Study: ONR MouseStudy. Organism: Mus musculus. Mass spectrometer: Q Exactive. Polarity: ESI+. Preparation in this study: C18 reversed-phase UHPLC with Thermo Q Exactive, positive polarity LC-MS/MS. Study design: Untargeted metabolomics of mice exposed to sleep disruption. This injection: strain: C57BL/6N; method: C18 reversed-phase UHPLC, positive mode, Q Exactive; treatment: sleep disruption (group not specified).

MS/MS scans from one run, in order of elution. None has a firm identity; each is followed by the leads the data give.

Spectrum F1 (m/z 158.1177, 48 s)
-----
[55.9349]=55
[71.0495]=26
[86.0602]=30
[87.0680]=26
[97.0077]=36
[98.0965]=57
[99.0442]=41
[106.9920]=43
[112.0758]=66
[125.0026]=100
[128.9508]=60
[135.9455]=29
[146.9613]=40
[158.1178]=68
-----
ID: Ion C8H16NO2+, likely [M+H]+ of C8H15NO2; structure open. Some main peaks are unassigned, so the spectrum may be mixed.

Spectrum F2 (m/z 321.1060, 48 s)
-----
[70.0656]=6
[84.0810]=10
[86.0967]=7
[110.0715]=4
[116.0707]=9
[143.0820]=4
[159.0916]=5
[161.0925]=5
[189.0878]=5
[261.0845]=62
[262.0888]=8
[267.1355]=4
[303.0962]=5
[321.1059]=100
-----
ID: Best ion formula, uncertain: C13H18N2NaO6+. This ion alone may not settle the call.
Assigned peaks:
  m/z 70.0656 C4H8N+
  m/z 84.0810 C5H10N+
  m/z 86.0967 C5H12N+
  m/z 116.0707 C5H10NO2+
  m/z 143.0820 C6H11N2O2+
  m/z 159.0916 C10H11N2+
  m/z 161.0925 C6H13N2O3+
  m/z 261.0845 C11H14N2NaO4+
  m/z 303.0962 C13H16N2NaO5+
  m/z 321.1059 C13H18N2NaO6+ precursor

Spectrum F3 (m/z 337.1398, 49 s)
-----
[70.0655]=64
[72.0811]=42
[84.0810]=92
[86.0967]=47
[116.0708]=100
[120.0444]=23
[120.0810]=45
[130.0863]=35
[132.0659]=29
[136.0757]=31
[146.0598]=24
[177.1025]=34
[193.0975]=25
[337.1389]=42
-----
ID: Best ion formula, uncertain: C16H21N2O6+. This ion alone may not settle the call.
Assigned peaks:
  m/z 70.0655 C4H8N+
  m/z 72.0811 C4H10N+
  m/z 84.0810 C5H10N+
  m/z 86.0967 C5H12N+
  m/z 116.0708 C5H10NO2+
  m/z 120.0444 C7H6NO+
  m/z 120.0810 C8H10N+
  m/z 130.0863 C6H12NO2+
  m/z 132.0659 C5H10NO3+
  m/z 136.0757 C8H10NO+
  m/z 146.0598 C9H8NO+
  m/z 177.1025 C10H13N2O+
  m/z 193.0975 C10H13N2O2+
  m/z 337.1389 C16H21N2O6+ precursor

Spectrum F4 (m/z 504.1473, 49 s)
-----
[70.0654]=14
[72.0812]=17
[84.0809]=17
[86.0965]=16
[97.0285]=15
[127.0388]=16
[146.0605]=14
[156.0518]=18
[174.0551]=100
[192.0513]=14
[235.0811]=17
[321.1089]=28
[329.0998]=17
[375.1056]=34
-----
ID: Best ion formula, uncertain: C20H22N7O9+. Class: Carboxylic acids and derivatives.
Assigned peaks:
  m/z 70.0654 C4H8N+
  m/z 72.0812 C4H10N+
  m/z 84.0809 C5H10N+
  m/z 86.0965 C5H12N+
  m/z 97.0285 C5H5O2+
  m/z 127.0388 C6H7O3+
  m/z 146.0605 C9H8NO+
  m/z 174.0551 C10H8NO2+
  m/z 375.1056 C15H15N6O6+

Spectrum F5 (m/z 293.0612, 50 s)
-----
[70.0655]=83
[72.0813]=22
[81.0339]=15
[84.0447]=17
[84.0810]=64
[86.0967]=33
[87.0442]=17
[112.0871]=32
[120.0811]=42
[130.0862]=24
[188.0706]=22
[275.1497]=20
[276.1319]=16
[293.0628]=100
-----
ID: Small ions: 120.0811 C8H10N+, 87.0442 C4H7O2+, 86.0967 C5H12N+, 84.0810 C5H10N+, 84.0447 C4H6NO+, 81.0339 C5H5O+, 72.0813 C4H10N+, 70.0655 C4H8N+. Possible markers: 120.0811 (phenylalanine immonium), 86.0967 (leucine or isoleucine immonium), 84.0810 (lysine or pipecolate immonium). Formula: undetermined. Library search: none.

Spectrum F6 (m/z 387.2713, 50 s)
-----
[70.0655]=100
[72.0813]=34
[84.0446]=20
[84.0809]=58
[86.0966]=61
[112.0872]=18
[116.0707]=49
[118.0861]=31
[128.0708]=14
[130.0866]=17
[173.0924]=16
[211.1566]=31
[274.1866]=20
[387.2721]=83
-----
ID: Tentatively isoleucylvalylarginine, CCC(C)C(N)C(=O)NC(C(=O)NC(CCCN=C(N)N)C(=O)O)C(C)C or a related isomer (C17H34N6O4, [M+H]+). Class: Polypeptides.
Assigned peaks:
  m/z 70.0655 C4H8N+
  m/z 72.0813 C4H10N+
  m/z 84.0446 C4H6NO+
  m/z 84.0809 C5H10N+
  m/z 86.0966 C5H12N+
  m/z 112.0872 C5H10N3+
  m/z 116.0707 C5H10NO2+
  m/z 118.0861 C5H12NO2+
  m/z 128.0708 C6H10NO2+
  m/z 130.0866 C6H12NO2+
  m/z 173.0924 C7H13N2O3+
  m/z 274.1866 C11H24N5O3+
  m/z 387.2721 C17H35N6O4+ precursor

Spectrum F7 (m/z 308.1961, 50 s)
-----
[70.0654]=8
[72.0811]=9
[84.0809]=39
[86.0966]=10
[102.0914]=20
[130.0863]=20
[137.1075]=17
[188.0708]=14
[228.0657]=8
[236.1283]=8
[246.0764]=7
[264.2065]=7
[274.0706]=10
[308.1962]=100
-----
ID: Best ion formula, uncertain: C16H26N3O3+. This scan alone may not settle the call.
Assigned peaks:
  m/z 70.0654 C4H8N+
  m/z 72.0811 C4H10N+
  m/z 84.0809 C5H10N+
  m/z 86.0966 C5H12N+
  m/z 102.0914 C5H12NO+
  m/z 130.0863 C6H12NO2+
  m/z 137.1075 C8H13N2+
  m/z 236.1283 C13H18NO3+
  m/z 264.2065 C15H26N3O+
  m/z 308.1962 C16H26N3O3+ precursor

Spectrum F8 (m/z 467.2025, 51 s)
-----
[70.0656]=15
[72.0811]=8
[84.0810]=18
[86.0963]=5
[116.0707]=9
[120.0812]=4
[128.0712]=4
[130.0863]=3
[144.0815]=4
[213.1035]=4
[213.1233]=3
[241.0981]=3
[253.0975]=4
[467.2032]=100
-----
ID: Small ions: 144.0815 C10H10N+, 128.0712 C6H10NO2+, 120.0812 C8H10N+, 116.0707 C5H10NO2+, 86.0963 C5H12N+, 84.0810 C5H10N+, 72.0811 C4H10N+, 70.0656 C4H8N+. Possible markers: 120.0812 (phenylalanine immonium), 86.0963 (leucine or isoleucine immonium), 84.0810 (lysine or pipecolate immonium). Formula candidates: C22H31N2O9+ (96% of fragment height). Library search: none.

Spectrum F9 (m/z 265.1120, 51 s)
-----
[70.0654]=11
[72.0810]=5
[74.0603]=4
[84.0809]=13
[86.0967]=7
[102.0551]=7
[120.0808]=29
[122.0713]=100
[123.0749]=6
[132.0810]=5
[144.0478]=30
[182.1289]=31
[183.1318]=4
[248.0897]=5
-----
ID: Best ion formula, uncertain: C12H17N4OS+. Class: Diazines.
Assigned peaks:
  m/z 70.0654 C4H8N+
  m/z 72.0810 C4H10N+
  m/z 74.0603 C3H8NO+
  m/z 84.0809 C5H10N+
  m/z 86.0967 C5H12N+
  m/z 120.0808 C8H10N+
  m/z 122.0713 C6H8N3+
  m/z 132.0810 C9H10N+
  m/z 144.0478 C6H10NOS+

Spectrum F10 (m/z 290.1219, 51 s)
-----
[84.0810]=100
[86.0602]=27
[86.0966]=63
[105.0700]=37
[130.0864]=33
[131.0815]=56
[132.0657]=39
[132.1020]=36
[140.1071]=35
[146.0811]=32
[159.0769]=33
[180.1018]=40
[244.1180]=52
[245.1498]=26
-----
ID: Best ion formula, uncertain: C12H20NO7+. This scan alone may not settle the call.
Assigned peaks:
  m/z 84.0810 C5H10N+
  m/z 86.0602 C4H8NO+
  m/z 86.0966 C5H12N+
  m/z 105.0700 C8H9+
  m/z 130.0864 C6H12NO2+
  m/z 132.0657 C5H10NO3+
  m/z 132.1020 C6H14NO2+
  m/z 140.1071 C8H14NO+
  m/z 146.0811 C6H12NO3+
  m/z 180.1018 C10H14NO2+
  m/z 244.1180 C11H18NO5+

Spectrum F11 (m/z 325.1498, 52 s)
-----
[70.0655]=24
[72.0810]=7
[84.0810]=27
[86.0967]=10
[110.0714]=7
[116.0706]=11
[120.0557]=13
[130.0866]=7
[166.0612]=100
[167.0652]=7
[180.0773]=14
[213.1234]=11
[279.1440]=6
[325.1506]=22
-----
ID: Small ions: 116.0706 C5H10NO2+, 86.0967 C5H12N+, 84.0810 C5H10N+, 72.0810 C4H10N+, 70.0655 C4H8N+. Possible markers: 84.0810 (lysine or pipecolate immonium), 70.0655 (proline immonium). Formula candidates: C14H21N4O5+ (100% of fragment height). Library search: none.

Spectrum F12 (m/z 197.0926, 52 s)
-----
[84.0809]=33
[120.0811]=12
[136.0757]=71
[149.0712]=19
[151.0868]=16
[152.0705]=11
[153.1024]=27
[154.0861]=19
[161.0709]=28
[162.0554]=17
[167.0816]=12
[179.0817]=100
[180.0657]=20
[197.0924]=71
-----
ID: The ion is C9H13N2O3+. This scan alone may not settle the call.
Assigned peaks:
  m/z 84.0809 C5H10N+
  m/z 120.0811 C8H10N+
  m/z 136.0757 C8H10NO+
  m/z 149.0712 C8H9N2O+
  m/z 151.0868 C8H11N2O+
  m/z 152.0705 C8H10NO2+
  m/z 153.1024 C8H13N2O+
  m/z 154.0861 C8H12NO2+
  m/z 161.0709 C9H9N2O+
  m/z 162.0554 C9H8NO2+
  m/z 167.0816 C8H11N2O2+
  m/z 179.0817 C9H11N2O2+
  m/z 180.0657 C9H10NO3+
  m/z 197.0924 C9H13N2O3+ precursor

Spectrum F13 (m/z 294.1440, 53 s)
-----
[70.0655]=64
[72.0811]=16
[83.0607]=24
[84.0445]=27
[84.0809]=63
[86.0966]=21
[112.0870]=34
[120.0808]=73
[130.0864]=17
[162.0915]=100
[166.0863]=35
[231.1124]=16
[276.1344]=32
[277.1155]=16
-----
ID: Tentatively Gln-Phe, NC(=O)CCC(N)C(=O)NC(Cc1ccccc1)C(=O)O or a related isomer (C14H19N3O4, [M+H]+). Class: Carboxylic acids and derivatives.
Assigned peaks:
  m/z 70.0655 C4H8N+
  m/z 72.0811 C4H10N+
  m/z 83.0607 C4H7N2+
  m/z 84.0445 C4H6NO+
  m/z 84.0809 C5H10N+
  m/z 86.0966 C5H12N+
  m/z 112.0870 C5H10N3+
  m/z 120.0808 C8H10N+
  m/z 130.0864 C6H12NO2+
  m/z 162.0915 C10H12NO+
  m/z 166.0863 C9H12NO2+
  m/z 231.1124 C13H15N2O2+
  m/z 276.1344 C14H18N3O3+
Chance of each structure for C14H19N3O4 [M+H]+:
  Gln-Phe, NC(=O)CCC(N)C(=O)NC(Cc1ccccc1)C(=O)O (0.60)
  something else (0.40)

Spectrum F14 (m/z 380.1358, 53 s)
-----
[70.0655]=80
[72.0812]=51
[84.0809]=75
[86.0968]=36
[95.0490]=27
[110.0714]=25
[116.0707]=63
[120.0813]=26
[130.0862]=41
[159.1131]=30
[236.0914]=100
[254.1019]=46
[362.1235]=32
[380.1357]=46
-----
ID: Small ions: 120.0813 C8H10N+, 116.0707 C5H10NO2+, 86.0968 C5H12N+, 84.0809 C5H10N+, 72.0812 C4H10N+, 70.0655 C4H8N+. Possible markers: 120.0813 (phenylalanine immonium), 86.0968 (leucine or isoleucine immonium), 84.0809 (lysine or pipecolate immonium). Formula: undetermined. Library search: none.

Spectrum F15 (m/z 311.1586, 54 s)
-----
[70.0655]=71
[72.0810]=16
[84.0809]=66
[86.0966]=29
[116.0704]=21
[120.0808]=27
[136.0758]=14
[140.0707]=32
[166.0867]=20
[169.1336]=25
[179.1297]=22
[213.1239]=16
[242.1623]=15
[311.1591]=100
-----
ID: Best ion formula, uncertain: C15H23N2O5+.
Assigned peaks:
  m/z 70.0655 C4H8N+
  m/z 72.0810 C4H10N+
  m/z 84.0809 C5H10N+
  m/z 86.0966 C5H12N+
  m/z 116.0704 C5H10NO2+
  m/z 120.0808 C8H10N+
  m/z 136.0758 C8H10NO+
  m/z 140.0707 C7H10NO2+
  m/z 166.0867 C9H12NO2+
  m/z 169.1336 C9H17N2O+
  m/z 179.1297 C11H17NO+•
  m/z 213.1239 C10H17N2O3+
  m/z 311.1591 C15H23N2O5+ precursor

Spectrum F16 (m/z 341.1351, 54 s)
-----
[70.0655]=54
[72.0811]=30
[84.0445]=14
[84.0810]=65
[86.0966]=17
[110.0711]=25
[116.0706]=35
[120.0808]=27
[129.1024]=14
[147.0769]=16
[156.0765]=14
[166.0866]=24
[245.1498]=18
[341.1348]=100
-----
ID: Best ion formula, uncertain: C15H21N2O7+. This spectrum alone may not be enough to confirm it.
Assigned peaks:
  m/z 70.0655 C4H8N+
  m/z 72.0811 C4H10N+
  m/z 84.0445 C4H6NO+
  m/z 84.0810 C5H10N+
  m/z 86.0966 C5H12N+
  m/z 116.0706 C5H10NO2+
  m/z 120.0808 C8H10N+
  m/z 129.1024 C6H13N2O+
  m/z 147.0769 C5H11N2O3+
  m/z 166.0866 C9H12NO2+
  m/z 341.1348 C15H21N2O7+ precursor

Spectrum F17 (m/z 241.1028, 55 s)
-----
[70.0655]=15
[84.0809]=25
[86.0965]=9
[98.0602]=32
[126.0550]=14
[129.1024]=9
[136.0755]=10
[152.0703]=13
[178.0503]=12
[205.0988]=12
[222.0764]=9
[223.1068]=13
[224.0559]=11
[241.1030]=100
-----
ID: Small ions: 70.0655 C4H8N+. Possible markers: 70.0655 (proline immonium). Formula: undetermined. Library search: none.

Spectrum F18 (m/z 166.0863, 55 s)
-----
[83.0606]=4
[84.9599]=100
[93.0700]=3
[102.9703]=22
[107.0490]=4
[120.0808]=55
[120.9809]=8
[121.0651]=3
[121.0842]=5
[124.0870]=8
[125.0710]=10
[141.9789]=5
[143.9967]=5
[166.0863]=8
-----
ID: The ion is C9H12NO2+. May be an in-source fragment. Some main peaks are unassigned, so the spectrum may be mixed.

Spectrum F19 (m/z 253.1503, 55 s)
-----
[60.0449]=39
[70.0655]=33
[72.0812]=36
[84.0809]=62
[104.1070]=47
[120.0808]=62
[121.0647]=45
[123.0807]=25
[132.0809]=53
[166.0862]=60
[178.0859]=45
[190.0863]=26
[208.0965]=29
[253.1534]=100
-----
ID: Best ion formula, uncertain: C11H22N2NaO3+. This scan alone may not settle the call.
Assigned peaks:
  m/z 60.0449 C2H6NO+
  m/z 70.0655 C4H8N+
  m/z 72.0812 C4H10N+
  m/z 84.0809 C5H10N+
  m/z 104.1070 C5H14NO+
  m/z 120.0808 C8H10N+
  m/z 121.0647 C8H9O+
  m/z 123.0807 C8H11O+
  m/z 132.0809 C9H10N+
  m/z 166.0862 C9H12NO2+
  m/z 253.1534 C11H22N2NaO3+ precursor

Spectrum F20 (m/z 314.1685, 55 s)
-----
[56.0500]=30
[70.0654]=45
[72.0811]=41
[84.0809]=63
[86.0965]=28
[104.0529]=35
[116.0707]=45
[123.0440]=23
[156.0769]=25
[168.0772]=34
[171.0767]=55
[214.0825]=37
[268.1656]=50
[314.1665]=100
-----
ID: Small ions: 116.0707 C5H10NO2+, 86.0965 C5H12N+, 84.0809 C5H10N+, 72.0811 C4H10N+, 70.0654 C4H8N+, 56.0500 C3H6N+. Possible markers: 86.0965 (leucine or isoleucine immonium), 84.0809 (lysine or pipecolate immonium), 70.0654 (proline immonium). Formula: undetermined. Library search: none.

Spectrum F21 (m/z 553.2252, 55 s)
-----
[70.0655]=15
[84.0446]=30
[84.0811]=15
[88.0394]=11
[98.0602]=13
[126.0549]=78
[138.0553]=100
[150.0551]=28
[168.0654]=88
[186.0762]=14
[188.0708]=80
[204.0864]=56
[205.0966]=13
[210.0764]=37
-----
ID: Ion C22H37N2O14+, likely [M+H]+ of C22H36N2O14; structure open. Class: Organooxygen compounds.
Assigned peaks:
  m/z 70.0655 C4H8N+
  m/z 84.0446 C4H6NO+
  m/z 84.0811 C5H10N+
  m/z 88.0394 C3H6NO2+
  m/z 98.0602 C5H8NO+
  m/z 126.0549 C6H8NO2+
  m/z 138.0553 C7H8NO2+
  m/z 150.0551 C8H8NO2+
  m/z 168.0654 C8H10NO3+
  m/z 186.0762 C8H12NO4+
  m/z 188.0708 C11H10NO2+
  m/z 204.0864 C8H14NO5+
  m/z 205.0966 C11H13N2O2+
  m/z 210.0764 C10H12NO4+
Chance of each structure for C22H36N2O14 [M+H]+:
  COC(=O)C(C)OC1C(NC(C)=O)C(O)OC(COC(C)=O)C1OC1OC(CO)C(O)C(O)C1NC(C)=O (in silico) (0.15)
  something else (0.85)

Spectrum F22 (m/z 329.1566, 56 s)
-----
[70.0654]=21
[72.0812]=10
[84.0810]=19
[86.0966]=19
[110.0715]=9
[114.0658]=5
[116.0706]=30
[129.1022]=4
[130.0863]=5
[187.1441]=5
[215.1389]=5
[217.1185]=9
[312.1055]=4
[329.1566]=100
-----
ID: Small ions: 116.0706 C5H10NO2+, 114.0658 C4H8N3O+, 86.0966 C5H12N+, 84.0810 C5H10N+, 72.0812 C4H10N+, 70.0654 C4H8N+. Possible markers: 86.0966 (leucine or isoleucine immonium), 84.0810 (lysine or pipecolate immonium), 70.0654 (proline immonium). Formula candidates: C12H21N6O5+ (96% of fragment height). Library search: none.

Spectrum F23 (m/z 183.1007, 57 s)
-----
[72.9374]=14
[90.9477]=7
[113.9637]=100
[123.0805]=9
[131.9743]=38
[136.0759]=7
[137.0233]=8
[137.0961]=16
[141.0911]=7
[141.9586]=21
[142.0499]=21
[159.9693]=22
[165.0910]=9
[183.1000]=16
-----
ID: Best ion formula, uncertain: C10H15O3+. May be an in-source fragment. Some main peaks are unassigned, so the spectrum may be mixed.

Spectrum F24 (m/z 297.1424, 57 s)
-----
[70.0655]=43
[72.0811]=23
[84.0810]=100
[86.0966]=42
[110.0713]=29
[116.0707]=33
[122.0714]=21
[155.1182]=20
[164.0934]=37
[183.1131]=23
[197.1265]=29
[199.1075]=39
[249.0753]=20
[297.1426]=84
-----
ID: Ion C14H21N2O5+, likely [M+H]+ of C14H20N2O5; structure open. This scan alone may not settle the call.
Assigned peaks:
  m/z 70.0655 C4H8N+
  m/z 72.0811 C4H10N+
  m/z 84.0810 C5H10N+
  m/z 86.0966 C5H12N+
  m/z 116.0707 C5H10NO2+
  m/z 155.1182 C8H15N2O+
  m/z 164.0934 C9H12N2O+•
  m/z 183.1131 C9H15N2O2+
  m/z 199.1075 C9H15N2O3+
  m/z 297.1426 C14H21N2O5+ precursor
Chance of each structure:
  CC(=O)NC(CCCCn1cc(O)c(=O)cc1C)C(=O)O as [M+H]+ (in silico) (0.04)
  CC(=O)NC(CCCCn1ccc(=O)c(O)c1C)C(=O)O as [M+H]+ (in silico) (0.03)
  CC(=O)NC(CCCC[n+]1cc(O)cc(CO)c1)C(=O)O as [M]+ (0.03)
  something else (0.90)

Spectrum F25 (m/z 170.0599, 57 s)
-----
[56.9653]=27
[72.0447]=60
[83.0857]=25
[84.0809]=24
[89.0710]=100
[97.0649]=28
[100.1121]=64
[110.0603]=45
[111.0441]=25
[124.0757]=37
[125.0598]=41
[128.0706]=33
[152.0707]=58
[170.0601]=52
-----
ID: Best ion formula, uncertain: C11H8NO+. This ion alone may not settle the call. Some main peaks are unassigned, so the spectrum may be mixed.

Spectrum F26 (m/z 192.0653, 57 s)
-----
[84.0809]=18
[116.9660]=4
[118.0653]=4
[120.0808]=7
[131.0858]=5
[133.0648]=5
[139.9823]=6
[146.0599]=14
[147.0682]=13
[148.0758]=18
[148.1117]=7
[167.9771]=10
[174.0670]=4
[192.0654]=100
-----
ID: The ion is C10H10NO3+. May be an in-source fragment.

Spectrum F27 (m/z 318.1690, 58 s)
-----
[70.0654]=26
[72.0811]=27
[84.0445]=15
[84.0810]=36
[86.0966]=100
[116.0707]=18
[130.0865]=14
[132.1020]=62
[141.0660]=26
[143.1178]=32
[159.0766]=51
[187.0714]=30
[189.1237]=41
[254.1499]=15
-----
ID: Small ions: 116.0707 C5H10NO2+, 86.0966 C5H12N+, 84.0810 C5H10N+, 84.0445 C4H6NO+, 72.0811 C4H10N+, 70.0654 C4H8N+. Possible markers: 86.0966 (leucine or isoleucine immonium), 84.0810 (lysine or pipecolate immonium), 84.0445 (glutamate or glutamine fragment). Formula: undetermined. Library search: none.

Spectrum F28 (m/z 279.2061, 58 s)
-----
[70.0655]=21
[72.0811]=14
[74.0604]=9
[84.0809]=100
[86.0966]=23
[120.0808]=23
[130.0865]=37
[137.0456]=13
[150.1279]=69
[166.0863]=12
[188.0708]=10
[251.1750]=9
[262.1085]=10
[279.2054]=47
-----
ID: Best ion formula, uncertain: C16H27N2O2+.
Assigned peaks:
  m/z 70.0655 C4H8N+
  m/z 72.0811 C4H10N+
  m/z 74.0604 C3H8NO+
  m/z 84.0809 C5H10N+
  m/z 86.0966 C5H12N+
  m/z 120.0808 C8H10N+
  m/z 130.0865 C6H12NO2+
  m/z 150.1279 C10H16N+
  m/z 166.0863 C9H12NO2+
  m/z 251.1750 C14H23N2O2+
  m/z 279.2054 C16H27N2O2+ precursor

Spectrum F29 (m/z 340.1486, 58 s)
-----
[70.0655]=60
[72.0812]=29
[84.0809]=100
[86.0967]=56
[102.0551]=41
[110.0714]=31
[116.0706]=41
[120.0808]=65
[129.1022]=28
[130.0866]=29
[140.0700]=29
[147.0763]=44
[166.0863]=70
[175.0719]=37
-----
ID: Formula candidates: C15H22N3O6+ (100% of fragment height). If right, neutral C15H21N3O6, [M+H]+. Assuming C15H22N3O6+: assigned ions: 175.0719 C6H11N2O4+, 166.0863 C9H12NO2+, 147.0763 C5H11N2O3+, 140.0700 C7H10NO2+, 130.0866 C6H12NO2+, 129.1022 C6H13N2O+, 120.0808 C8H10N+, 116.0706 C5H10NO2+, 110.0714 C5H8N3+, 102.0551 C4H8NO2+, 86.0967 C5H12N+, 84.0809 C5H10N+, 72.0812 C4H10N+, 70.0655 C4H8N+. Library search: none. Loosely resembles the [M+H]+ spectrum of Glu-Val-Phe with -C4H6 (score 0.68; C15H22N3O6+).
